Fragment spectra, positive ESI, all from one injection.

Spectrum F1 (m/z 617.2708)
[79.0551, 3]
[81.0701, 7] = C6H9+
[93.0709, 4] = C7H9+
[95.0857, 8] = C7H11+
[109.1011, 4]
[203.0524, 5] = C6H12NaO6+
[265.0078, 5] = C6H11NaO8P+
[283.0185, 100] = C6H13NaO9P+
[284.0221, 7]
[335.2577, 20]
[336.2617, 5]
[617.2689, 12] = C27H47NaO12P+ (precursor)
-> Tentatively the lipid LPI 18:3 (C27H47O12P, [M+Na]+). tR 4.7 min.

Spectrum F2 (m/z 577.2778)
[81.0701, 58] = C6H9+
[83.0863, 20] = C6H11+
[93.0708, 28] = C7H9+
[95.0855, 48] = C7H11+
[98.9843, 43] = H4O4P+
[107.0866, 25] = C8H11+
[109.1021, 28] = C8H13+
[121.1026, 26]
[135.1183, 22]
[149.1346, 23]
[155.0104, 100] = C3H8O5P+
[243.2141, 17]
[261.2253, 34]
[335.2595, 46] = C21H35O3+
-> Ion formula probably C27H46O11P+. tR 4.7 min.

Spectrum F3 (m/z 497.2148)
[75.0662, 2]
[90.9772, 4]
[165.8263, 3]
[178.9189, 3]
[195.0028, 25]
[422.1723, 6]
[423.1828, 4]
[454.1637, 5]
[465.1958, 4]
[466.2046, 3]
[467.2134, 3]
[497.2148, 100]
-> Composition C26H34NaO8+; not identified further. A better scan would help confirm this. tR 4.7 min.

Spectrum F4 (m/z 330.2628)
[81.0701, 12] = C6H9+
[83.0858, 13] = C6H11+
[97.1012, 52] = C7H13+
[98.9842, 23]
[99.0804, 16] = C6H11O+
[107.0858, 18] = C8H11+
[125.0961, 71] = C8H13O+
[151.1116, 10] = C10H15O+
[171.1021, 15] = C9H15O3+
[189.1122, 100] = C9H17O4+
[190.1156, 12]
[207.1271, 10]
[277.2160, 56] = C18H29O2+ loss of 2 H2O + NH3
[295.2271, 10] = C18H31O3+ loss of H2O + NH3
-> Likely formula C18H32O4 ([M+NH4]+, ion C18H36NO4+). A better scan would help confirm this. tR 4.7 min.

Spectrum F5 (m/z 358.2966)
[88.0765, 15]
[93.0708, 15] = C7H9+
[95.0864, 21] = C7H11+
[99.0805, 44] = C6H11O+
[109.1023, 18] = C8H13+
[145.0503, 12] = C6H9O4+
[149.1342, 13]
[151.1120, 35] = C10H15O+
[155.1087, 20]
[195.1381, 30] = C12H19O2+
[275.2043, 20]
[293.2105, 100]
[316.2855, 28] = C18H38NO3+ loss of C2H2O
[317.2925, 18]
-> Ion formula probably C20H40NO4+. tR 4.7 min.

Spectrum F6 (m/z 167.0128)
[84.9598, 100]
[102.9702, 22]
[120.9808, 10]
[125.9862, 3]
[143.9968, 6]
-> Likely inorganic or metal-containing ion. tR 4.7 min.

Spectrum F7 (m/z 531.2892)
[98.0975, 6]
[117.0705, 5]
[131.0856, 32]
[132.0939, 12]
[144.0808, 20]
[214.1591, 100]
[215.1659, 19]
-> Low-mass fragments fit 144.0808 C10H10N+, 131.0856 C10H11+, 98.0975 C6H12N+. Ranked ion formulas (unconfirmed): C29H43N2O5S+, score 0.13. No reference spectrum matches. tR 4.7 min.

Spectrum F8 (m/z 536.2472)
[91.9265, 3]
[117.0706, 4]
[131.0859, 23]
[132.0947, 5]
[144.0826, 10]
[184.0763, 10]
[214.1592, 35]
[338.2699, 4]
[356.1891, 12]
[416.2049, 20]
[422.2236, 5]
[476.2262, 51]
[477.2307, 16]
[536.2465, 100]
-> Losses from the precursor: C2H4O2 to 476.2262. Low-mass fragments fit 131.0859 C10H11+, 117.0706 C9H9+. No formula scored well. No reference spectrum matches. tR 4.7 min.

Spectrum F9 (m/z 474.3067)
[81.0702, 22] = C6H9+
[95.0865, 20] = C7H11+
[96.0453, 17] = C5H6NO+
[133.0648, 49] = C9H9O+
[262.2525, 24] = C18H32N+
[304.2636, 32] = C20H34NO+
[408.2763, 25] = C23H38NO5+ loss of CH6O3
[420.2830, 16]
[426.2917, 16]
[438.2857, 87] = C24H40NO6+ loss of 2 H2O
[439.2894, 34]
[456.2943, 100] = C24H42NO7+ loss of H2O
[457.2964, 29]
[474.3047, 33] = C24H44NO8+ (precursor)
-> Ion formula probably C24H44NO8+. A better scan would help confirm this. tR 4.7 min.

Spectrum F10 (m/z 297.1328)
[81.0700, 6] = C6H9+
[95.0857, 7] = C7H11+
[105.0702, 4]
[107.0855, 5] = C8H11+
[109.1013, 3]
[133.0648, 100] = C9H9O+
[134.0682, 11]
[176.9384, 3]
[204.9329, 4]
[232.9281, 22]
[250.9385, 14]
[280.2635, 13]
-> Likely formula C15H20O6 ([M+H]+, ion C15H21O6+). tR 4.7 min.

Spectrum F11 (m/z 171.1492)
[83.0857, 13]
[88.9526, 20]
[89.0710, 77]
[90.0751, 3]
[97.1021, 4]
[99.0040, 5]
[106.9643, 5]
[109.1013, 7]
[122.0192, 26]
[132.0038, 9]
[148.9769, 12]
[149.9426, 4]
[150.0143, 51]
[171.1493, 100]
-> Ion formula probably C9H19N2O+. A better scan would help confirm this. tR 4.8 min.

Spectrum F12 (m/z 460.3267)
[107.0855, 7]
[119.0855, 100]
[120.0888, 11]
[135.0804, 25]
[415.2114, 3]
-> Low-mass fragments fit 119.0855 C9H11+, 107.0855 C8H11+. No formula scored well. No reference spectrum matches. tR 4.8 min.

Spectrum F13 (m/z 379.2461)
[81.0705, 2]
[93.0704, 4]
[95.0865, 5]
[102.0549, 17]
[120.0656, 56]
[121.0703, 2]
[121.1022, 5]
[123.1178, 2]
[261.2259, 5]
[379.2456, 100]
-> Composition C20H36NaO5+; not identified further. This ion alone may not settle the call. tR 4.8 min.

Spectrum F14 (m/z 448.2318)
[113.0009, 5]
[119.0856, 23] = C9H11+
[120.0903, 11]
[129.0561, 7]
[133.0648, 100] = C9H9O+
[134.0681, 10]
[135.0805, 7] = C9H11O+
[147.0671, 5]
[151.0773, 6]
[155.0726, 6]
[169.0281, 7]
[279.1216, 13] = C15H19O5+
[297.1331, 8] = C15H21O6+
[337.2788, 6]
-> Likely formula C24H30O7 ([M+NH4]+, ion C24H34NO7+). tR 4.8 min.

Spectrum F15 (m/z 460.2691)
[107.0856, 6] = C8H11+
[119.0855, 100] = C9H11+
[120.0889, 11]
[135.0804, 24] = C9H11O+
[415.2113, 4]
-> Likely formula C26H34O6 ([M+NH4]+, ion C26H38NO6+). A better scan would help confirm this. tR 4.8 min.

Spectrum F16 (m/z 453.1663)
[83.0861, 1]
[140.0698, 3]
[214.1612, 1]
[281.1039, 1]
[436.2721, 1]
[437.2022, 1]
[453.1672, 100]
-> Ion formula probably C24H30KO6+. A better scan would help confirm this. tR 4.8 min.

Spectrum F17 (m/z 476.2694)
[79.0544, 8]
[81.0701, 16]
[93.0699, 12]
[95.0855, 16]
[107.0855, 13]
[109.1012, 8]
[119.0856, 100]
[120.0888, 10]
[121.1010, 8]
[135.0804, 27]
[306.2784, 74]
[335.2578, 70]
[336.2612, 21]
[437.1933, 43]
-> Low-mass fragments fit 121.1010 C9H13+, 119.0856 C9H11+, 109.1012 C8H13+, 107.0855 C8H11+, 95.0855 C7H11+, 93.0699 C7H9+, 81.0701 C6H9+, 79.0544 C6H7+. No formula scored well. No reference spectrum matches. tR 4.9 min.

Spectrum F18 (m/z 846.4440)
[107.0864, 5] = C8H11+
[119.0856, 100] = C9H11+
[120.0903, 9]
[135.0804, 25] = C9H11O+
[280.2665, 6]
[281.1423, 6]
[415.2122, 23] = C24H31O6+
[416.2220, 5] = C27H30NO3+
[437.1947, 15] = C26H29O6+
-> Ion formula probably C48H64NO12+. This ion alone may not settle the call. tR 4.9 min.

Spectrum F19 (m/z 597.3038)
[79.0544, 4] = C6H7+
[81.0700, 21] = C6H9+
[83.0856, 9] = C6H11+
[93.0699, 6] = C7H9+
[95.0855, 20] = C7H11+
[97.1012, 5] = C7H13+
[107.0855, 5] = C8H11+
[109.1012, 10] = C8H13+
[119.0855, 3]
[121.1012, 4] = C9H13+
[123.1168, 5] = C9H15+
[133.1012, 4] = C10H13+
[337.2733, 100] = C21H37O3+
[338.2767, 28]
-> Tentatively the lipid LPI 18:2 (C27H49O12P, [M+H]+). tR 4.9 min.

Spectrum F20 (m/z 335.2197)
[79.0544, 3] = C6H7+
[81.0700, 10] = C6H9+
[83.0856, 3] = C6H11+
[93.0699, 4] = C7H9+
[95.0855, 9] = C7H11+
[97.1012, 2] = C7H13+
[107.0855, 3] = C8H11+
[109.1011, 4] = C8H13+
[121.1012, 3] = C9H13+
[123.1169, 2] = C9H15+
[127.0405, 2]
[133.1012, 2] = C10H13+
[294.2419, 3]
[335.2190, 100] = C18H32NaO4+ (precursor)
-> Likely formula C18H32O4 ([M+Na]+, ion C18H32NaO4+). tR 4.9 min.

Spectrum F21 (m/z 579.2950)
[79.0551, 7] = C6H7+
[81.0700, 29] = C6H9+
[95.0855, 32] = C7H11+
[98.9843, 46] = H4O4P+
[109.1012, 22] = C8H13+
[119.0868, 9]
[123.1176, 9] = C9H15+
[135.1174, 7] = C10H15+
[155.0104, 100] = C3H8O5P+
[156.0787, 10]
[245.2287, 9]
[263.2363, 19] = C18H31O+
[337.2735, 52] = C21H37O3+
[338.2816, 9]
-> Ion formula probably C27H48O11P+. A better scan would help confirm this. tR 4.9 min.

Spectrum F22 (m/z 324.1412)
[81.0702, 30] = C6H9+
[93.0706, 8] = C7H9+
[95.0857, 32] = C7H11+
[109.1024, 22]
[123.1169, 67] = C9H15+
[124.1208, 7]
[151.1129, 8] = C10H15O+
[155.0316, 100] = C5H8NaO4+
[155.1086, 16]
[275.2036, 7]
[277.1404, 64]
[278.1472, 9]
[293.2144, 16]
[324.1415, 32] = C14H23NNaO6+ (precursor)
-> Likely formula C14H23NO6 ([M+Na]+, ion C14H23NNaO6+). tR 4.9 min.

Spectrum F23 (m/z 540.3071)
[81.0708, 3]
[86.0965, 16] = C5H12N+
[104.1070, 100] = C5H14NO+
[105.1105, 4]
[146.9818, 24] = C2H5NaO4P+
[335.2580, 3]
[481.2321, 50] = C23H39NaO7P+ loss of C3H9N
[482.2355, 15]
[540.3047, 13] = C26H48NNaO7P+ (precursor)
-> Likely formula C26H48NO7P ([M+Na]+, ion C26H48NNaO7P+). Class: Glycerophospholipids. tR 4.9 min.

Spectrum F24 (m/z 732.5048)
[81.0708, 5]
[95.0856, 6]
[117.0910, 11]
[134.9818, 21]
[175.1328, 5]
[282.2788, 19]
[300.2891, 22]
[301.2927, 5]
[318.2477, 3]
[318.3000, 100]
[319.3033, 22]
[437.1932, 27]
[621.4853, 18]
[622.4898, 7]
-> Low-mass fragments fit 95.0856 C7H11+, 81.0708 C6H9+. No formula scored well. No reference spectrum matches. tR 4.9 min.

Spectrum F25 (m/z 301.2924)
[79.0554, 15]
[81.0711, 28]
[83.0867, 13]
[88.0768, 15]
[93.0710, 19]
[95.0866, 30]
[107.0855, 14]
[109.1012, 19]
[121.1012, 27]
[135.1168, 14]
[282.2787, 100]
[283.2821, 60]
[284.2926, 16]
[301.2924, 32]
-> Likely formula C18H37NO2 ([M+H]+, ion C18H38NO2+). The selected precursor is its M+1 isotope peak. tR 4.9 min.

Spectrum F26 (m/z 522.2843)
[81.0701, 19] = C6H9+
[83.0865, 7] = C6H11+
[84.0817, 11] = C5H10N+
[88.0401, 6] = C3H6NO2+
[95.0865, 14] = C7H11+
[97.1023, 6] = C7H13+
[109.1016, 11] = C8H13+
[123.1177, 5] = C9H15+
[133.1023, 6] = C10H13+
[140.0698, 5] = C7H10NO2+
[184.0755, 6] = C12H10NO+
[337.2733, 100] = C21H37O3+
[338.2764, 32]
-> Likely the lipid LPS 18:2 (C24H44NO9P, [M+H]+). tR 4.9 min.

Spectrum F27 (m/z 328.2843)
[75.0636, 44]
[81.0701, 27] = C6H9+
[83.0856, 11] = C6H11+
[86.0601, 12] = C4H8NO+
[93.0700, 15] = C7H9+
[95.0855, 24] = C7H11+
[107.0856, 11] = C8H11+
[109.1011, 19] = C8H13+
[121.1012, 11] = C9H13+
[173.1174, 19] = C9H17O3+
[280.2628, 26] = C18H34NO+ loss of CH4O2
[298.2739, 11] = C18H36NO2+ loss of CH2O
[310.2730, 21] = C19H36NO2+ loss of H2O
[328.2843, 100] = C19H38NO3+ (precursor)
-> Composition C19H38NO3+; not identified further. A better scan would help confirm this. tR 4.9 min.

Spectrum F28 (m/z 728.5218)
[79.0544, 11] = C6H7+
[81.0701, 44] = C6H9+
[93.0699, 15] = C7H9+
[95.0856, 40] = C7H11+
[107.0855, 9] = C8H11+
[109.1012, 19] = C8H13+
[121.1013, 12] = C9H13+
[123.1167, 12] = C9H15+
[133.1012, 8] = C10H13+
[169.0261, 10] = C4H10O5P+
[263.2365, 9] = C18H31O+
[599.5033, 100] = C39H67O4+
[600.5068, 51]
[601.5104, 11]
-> Likely CCCCCC=CCC=CCCCCCCCC(=O)OCC(COP(=O)(O)OC)OC(=O)CCCCCCCC=CCC=CCCCCC or a close isomer (C40H71O8P, [M+NH4]+). tR 4.9 min.
Possible structures for C40H71O8P [M+NH4]+ (probability): 73% CCCCCC=CCC=CCCCCCCCC(=O)OCC(COP(=O)(O)OC)OC(=O)CCCCCCCC=CCC=CCCCCC; 3% CCC=CCC=CCC=CCCCCCCCCCC(=O)OC(COC(=O)CCCCCCCC=CCCCCCC)COP(=O)(O)OC; 24% other

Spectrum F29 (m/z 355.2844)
[81.0701, 100] = C6H9+
[83.0865, 32] = C6H11+
[93.0700, 33] = C7H9+
[95.0855, 96] = C7H11+
[97.1012, 27] = C7H13+
[107.0857, 29] = C8H11+
[109.1012, 59] = C8H13+
[121.1015, 39] = C9H13+
[123.1169, 40] = C9H15+
[133.1028, 35]
[163.1504, 30]
[245.2262, 57] = C18H29+
[263.2369, 62] = C18H31O+ loss of C3H8O3
[337.2735, 35] = C21H37O3+ loss of H2O
-> Likely formula C21H38O4 ([M+H]+, ion C21H39O4+). tR 5.0 min.

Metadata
Organism: Zea mays
Instrument: Q-Exactive
Preparation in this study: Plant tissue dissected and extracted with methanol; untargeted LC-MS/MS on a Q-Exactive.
Run details: treatment: untreated control; extract: methanol; material: corn plant tissue
Project: Corn-Bacillus Interaction V
MassIVE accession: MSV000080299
